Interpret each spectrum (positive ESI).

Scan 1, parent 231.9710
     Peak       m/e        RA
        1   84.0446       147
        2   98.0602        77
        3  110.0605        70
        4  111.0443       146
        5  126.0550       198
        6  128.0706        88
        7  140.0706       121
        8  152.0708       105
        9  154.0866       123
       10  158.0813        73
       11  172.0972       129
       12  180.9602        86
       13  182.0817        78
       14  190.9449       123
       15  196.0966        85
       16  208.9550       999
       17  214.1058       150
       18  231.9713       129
Not annotated. RT = 0.9 min

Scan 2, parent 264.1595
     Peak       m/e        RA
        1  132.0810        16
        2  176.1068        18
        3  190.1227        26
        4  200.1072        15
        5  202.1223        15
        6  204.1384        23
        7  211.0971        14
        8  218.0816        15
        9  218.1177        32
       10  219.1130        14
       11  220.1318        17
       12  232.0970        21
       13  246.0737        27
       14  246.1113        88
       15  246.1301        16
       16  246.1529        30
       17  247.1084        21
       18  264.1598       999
Precursor loses C2H6O to 218.1177, C2H4O2 to 204.1384. Tentative composition C15H22NO3+. RT = 2.3 min

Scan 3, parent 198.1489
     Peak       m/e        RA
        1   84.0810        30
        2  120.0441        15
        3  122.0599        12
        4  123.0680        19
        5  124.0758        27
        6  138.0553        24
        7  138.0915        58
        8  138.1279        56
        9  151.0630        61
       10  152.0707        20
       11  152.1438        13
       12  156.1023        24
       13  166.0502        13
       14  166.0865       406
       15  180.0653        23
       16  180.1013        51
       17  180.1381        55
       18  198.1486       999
Precursor loses H2O to 180.1381, C2H4O2 to 138.1279. Ion formula C11H20NO2+; adduct and structure open. RT = 1.5 min

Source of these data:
Source given for the study: Ocean Environmental Samples
Mass spectrometer: Q Exactive
Study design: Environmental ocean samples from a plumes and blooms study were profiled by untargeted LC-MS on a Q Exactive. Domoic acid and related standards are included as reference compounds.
Run details: method: Q Exactive LC-MS
Dataset: 220420 PlumesBlooms EnvMetabOrbi
